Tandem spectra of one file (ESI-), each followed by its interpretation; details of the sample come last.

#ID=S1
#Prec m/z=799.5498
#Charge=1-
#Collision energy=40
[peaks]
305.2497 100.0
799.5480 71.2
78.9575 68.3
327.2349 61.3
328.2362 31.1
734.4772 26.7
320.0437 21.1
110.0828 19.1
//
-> Tentative composition C44H80O10P-. Retention time: 460 s.

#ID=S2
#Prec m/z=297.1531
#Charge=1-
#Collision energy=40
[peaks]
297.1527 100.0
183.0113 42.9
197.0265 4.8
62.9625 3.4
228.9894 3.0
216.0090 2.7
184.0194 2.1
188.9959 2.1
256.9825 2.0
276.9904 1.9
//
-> Candidate ion formulas, none certain: C16H25O3S- (31% of fragment height). Retention time: 425 s.

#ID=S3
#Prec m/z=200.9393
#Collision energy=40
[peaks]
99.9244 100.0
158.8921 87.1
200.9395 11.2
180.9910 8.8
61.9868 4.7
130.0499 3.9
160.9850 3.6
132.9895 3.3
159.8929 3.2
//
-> Likely inorganic or metal-containing ion. Estimated probability 0.80. The spectrum may be mixed. Retention time: 1037 s.

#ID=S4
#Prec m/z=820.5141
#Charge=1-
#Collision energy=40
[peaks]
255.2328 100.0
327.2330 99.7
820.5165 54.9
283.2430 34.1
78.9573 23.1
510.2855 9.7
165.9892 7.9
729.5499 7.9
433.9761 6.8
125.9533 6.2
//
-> Likely formula C45H76NO10P ([M-H]-, ion C45H75NO10P-). Likely class: Glycerophospholipids. Estimated probability 0.75. Retention time: 309 s.

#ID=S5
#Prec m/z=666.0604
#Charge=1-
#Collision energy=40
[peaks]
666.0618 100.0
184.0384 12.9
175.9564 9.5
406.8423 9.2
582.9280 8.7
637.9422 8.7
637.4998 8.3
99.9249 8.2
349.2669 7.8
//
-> Likely inorganic or metal-containing ion. Estimated probability 0.65. Retention time: 48 s.

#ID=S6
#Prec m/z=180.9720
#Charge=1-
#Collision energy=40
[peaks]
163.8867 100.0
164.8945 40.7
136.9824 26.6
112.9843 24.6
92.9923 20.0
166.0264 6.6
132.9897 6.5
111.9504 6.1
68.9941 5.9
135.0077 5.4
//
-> Likely inorganic or metal-containing ion. Estimated probability 0.65. Retention time: 36 s.

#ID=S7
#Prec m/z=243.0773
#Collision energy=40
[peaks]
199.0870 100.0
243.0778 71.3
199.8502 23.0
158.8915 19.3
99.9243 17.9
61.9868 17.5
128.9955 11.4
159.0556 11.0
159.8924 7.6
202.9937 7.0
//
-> Losses from the precursor: CO2 to 199.0870. Candidate ion formulas, none certain: C13H11N2O3- (16% of fragment height). Under C13H11N2O3-: main product ions: 199.0870 C12H11N2O-, 159.0556 C9H7N2O-. Retention time: 1125 s.

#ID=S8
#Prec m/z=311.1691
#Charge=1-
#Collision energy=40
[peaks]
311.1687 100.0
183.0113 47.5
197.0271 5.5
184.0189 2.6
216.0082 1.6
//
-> Tentative composition C17H27O3S-. The call may need more than this one scan. Estimated probability 0.81. Retention time: 419 s.
Structure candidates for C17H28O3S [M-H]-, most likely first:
4-undecan-3-ylbenzenesulfonic acid, CCCCCCCCC(CC)c1ccc(S(=O)(=O)O)cc1: 0.09
4-undecan-6-ylbenzenesulfonic acid, CCCCCC(CCCCC)c1ccc(S(=O)(=O)O)cc1: 0.08
C11-LAS, CCCCCCC(CCCC)c1ccc(S(=O)(=O)O)cc1: 0.05
4-undecan-2-ylbenzenesulfonic acid, CCCCCCCCCC(C)c1ccc(S(=O)(=O)O)cc1: 0.05
none of these: 0.73

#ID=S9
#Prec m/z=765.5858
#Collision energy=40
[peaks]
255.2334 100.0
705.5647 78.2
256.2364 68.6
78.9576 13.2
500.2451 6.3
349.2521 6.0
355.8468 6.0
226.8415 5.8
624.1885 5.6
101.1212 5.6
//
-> Losses from the precursor: C2H4O2 to 705.5647. Likely the lipid PC O-32:0 (C40H82NO7P, [M+HCOO]-). The selected precursor is its M+1 isotope peak. Estimated probability 0.82. Retention time: 567 s.

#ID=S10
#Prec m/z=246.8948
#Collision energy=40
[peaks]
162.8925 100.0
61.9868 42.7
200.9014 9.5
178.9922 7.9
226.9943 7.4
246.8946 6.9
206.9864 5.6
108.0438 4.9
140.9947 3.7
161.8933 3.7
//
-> Likely inorganic or metal-containing ion. Estimated probability 0.65. The spectrum may be mixed. Retention time: 886 s.

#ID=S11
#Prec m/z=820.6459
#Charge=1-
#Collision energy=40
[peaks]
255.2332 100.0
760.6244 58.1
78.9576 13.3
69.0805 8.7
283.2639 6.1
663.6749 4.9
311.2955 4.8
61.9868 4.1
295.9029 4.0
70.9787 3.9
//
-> Losses from the precursor: C2H4O2 to 760.6244. Assigned ions: 760.6244 C43H87NO7P-, 255.2332 C16H31O2-. A weak lead: PC O-36:0, C44H90NO7P, [M+HCOO]-. Estimated probability 0.62. Retention time: 821 s.

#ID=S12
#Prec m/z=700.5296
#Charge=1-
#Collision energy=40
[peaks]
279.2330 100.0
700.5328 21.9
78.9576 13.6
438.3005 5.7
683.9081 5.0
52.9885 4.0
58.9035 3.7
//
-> A weak lead: PE O-34:2, C39H76NO7P, [M-H]-. Estimated probability 0.68. Retention time: 518 s.

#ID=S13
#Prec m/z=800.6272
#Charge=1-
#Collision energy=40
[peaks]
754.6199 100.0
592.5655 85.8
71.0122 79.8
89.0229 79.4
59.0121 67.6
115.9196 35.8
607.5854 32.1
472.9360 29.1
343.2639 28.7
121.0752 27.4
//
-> Losses from the precursor: CH2O2 to 754.6199. Ion formula C45H86NO10-; adduct and structure open. Retention time: 697 s.

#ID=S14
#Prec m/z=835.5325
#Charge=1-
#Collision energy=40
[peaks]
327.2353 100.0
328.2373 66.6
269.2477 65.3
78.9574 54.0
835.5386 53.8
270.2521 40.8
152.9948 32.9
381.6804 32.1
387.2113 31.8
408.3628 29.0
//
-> Tentative composition C46H77NO10P-. The selected precursor is its M+1 isotope peak. Retention time: 356 s.

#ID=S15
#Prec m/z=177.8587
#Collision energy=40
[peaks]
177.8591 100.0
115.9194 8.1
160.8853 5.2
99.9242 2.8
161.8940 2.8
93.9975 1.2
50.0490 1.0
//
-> Likely inorganic or metal-containing ion. Estimated probability 0.80. Retention time: 315 s.

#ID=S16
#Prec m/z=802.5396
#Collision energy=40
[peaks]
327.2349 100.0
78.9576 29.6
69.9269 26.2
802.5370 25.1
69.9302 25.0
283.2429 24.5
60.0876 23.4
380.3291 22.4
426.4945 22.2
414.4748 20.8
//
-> Tentative composition C46H77NO8P-. Retention time: 351 s.

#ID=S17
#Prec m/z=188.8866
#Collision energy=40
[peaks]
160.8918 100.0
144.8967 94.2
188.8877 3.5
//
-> Likely inorganic or metal-containing ion. Estimated probability 0.80. Retention time: 1176 s.

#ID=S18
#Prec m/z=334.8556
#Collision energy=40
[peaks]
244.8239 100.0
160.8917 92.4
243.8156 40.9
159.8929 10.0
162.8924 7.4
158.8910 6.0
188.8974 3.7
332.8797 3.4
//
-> Likely inorganic or metal-containing ion. Estimated probability 0.80. Retention time: 1168 s.

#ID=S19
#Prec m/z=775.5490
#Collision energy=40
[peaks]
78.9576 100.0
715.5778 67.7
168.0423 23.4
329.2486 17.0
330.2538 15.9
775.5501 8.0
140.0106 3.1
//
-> Ion formula C45H77NO7P-; adduct and structure open. The selected precursor is its M+1 isotope peak. The spectrum may be mixed. Retention time: 478 s.

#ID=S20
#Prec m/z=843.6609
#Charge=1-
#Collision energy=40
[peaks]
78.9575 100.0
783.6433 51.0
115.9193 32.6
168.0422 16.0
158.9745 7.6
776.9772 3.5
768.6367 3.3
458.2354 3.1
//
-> Ion formula C47H92N2O8P-; adduct and structure open. Some main peaks are unassigned, so the spectrum may be mixed. Retention time: 714 s.

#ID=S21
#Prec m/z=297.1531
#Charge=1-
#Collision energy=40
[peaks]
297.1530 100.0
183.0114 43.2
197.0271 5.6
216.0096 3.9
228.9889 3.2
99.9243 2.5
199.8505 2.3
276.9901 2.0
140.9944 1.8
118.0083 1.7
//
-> Candidate ion formulas, none certain: C16H25O3S- (38% of fragment height). Retention time: 1172 s.

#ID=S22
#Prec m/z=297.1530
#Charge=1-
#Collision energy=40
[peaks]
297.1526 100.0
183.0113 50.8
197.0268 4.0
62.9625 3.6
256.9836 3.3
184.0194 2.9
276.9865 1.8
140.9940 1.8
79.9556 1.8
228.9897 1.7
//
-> Candidate ion formulas, none certain: C16H25O3S- (36% of fragment height). Retention time: 376 s.

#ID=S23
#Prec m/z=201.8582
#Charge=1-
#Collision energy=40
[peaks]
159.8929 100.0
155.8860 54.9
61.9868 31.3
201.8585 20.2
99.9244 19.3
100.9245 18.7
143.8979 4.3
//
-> Likely inorganic or metal-containing ion. Estimated probability 0.80. The spectrum may be mixed. Retention time: 861 s.

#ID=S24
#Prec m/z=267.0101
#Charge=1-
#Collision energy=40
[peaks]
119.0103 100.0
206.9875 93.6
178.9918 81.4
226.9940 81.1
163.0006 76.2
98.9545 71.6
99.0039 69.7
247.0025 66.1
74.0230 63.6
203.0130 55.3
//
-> Losses from the precursor: HF to 247.0025, C2H4O2 to 206.9875. Tentative composition C7H5F6O4-. The spectrum may be mixed. Retention time: 1140 s.

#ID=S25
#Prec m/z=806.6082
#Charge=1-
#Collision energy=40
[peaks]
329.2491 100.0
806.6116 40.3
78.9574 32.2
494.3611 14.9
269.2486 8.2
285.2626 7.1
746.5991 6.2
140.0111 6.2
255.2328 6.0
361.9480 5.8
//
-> Likely formula C47H86NO7P ([M-H]-, ion C47H85NO7P-). Likely class: Glycerophospholipids. Estimated probability 0.94. Retention time: 800 s.

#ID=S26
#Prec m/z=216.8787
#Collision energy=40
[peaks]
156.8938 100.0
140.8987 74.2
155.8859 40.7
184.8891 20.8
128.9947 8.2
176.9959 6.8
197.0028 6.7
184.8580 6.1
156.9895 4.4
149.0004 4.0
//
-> Likely inorganic or metal-containing ion. Estimated probability 0.80. Retention time: 298 s.

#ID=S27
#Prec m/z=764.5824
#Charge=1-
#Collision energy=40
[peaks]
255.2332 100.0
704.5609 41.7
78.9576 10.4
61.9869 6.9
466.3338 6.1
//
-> Losses from the precursor: C2H4O2 to 704.5609. Likely the lipid PC O-32:0 (C40H82NO7P, [M+HCOO]-). A better scan would help confirm this. Estimated probability 0.79. Retention time: 581 s.

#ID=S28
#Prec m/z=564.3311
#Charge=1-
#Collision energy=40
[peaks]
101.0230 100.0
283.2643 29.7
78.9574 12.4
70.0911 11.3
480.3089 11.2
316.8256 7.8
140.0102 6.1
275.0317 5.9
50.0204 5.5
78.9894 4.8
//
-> No annotation. Retention time: 107 s.

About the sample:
Sample origin: Mus musculus
MS platform: Thermo Q Exactive Plus Orbitrap
Method: negative ion mode, reversed phase C18
Material: heart
Time: 8 weeks post-surgery
Treatment: transverse aortic constriction
Genotype: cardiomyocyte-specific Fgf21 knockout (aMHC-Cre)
This injection: sample source: Heart
Study: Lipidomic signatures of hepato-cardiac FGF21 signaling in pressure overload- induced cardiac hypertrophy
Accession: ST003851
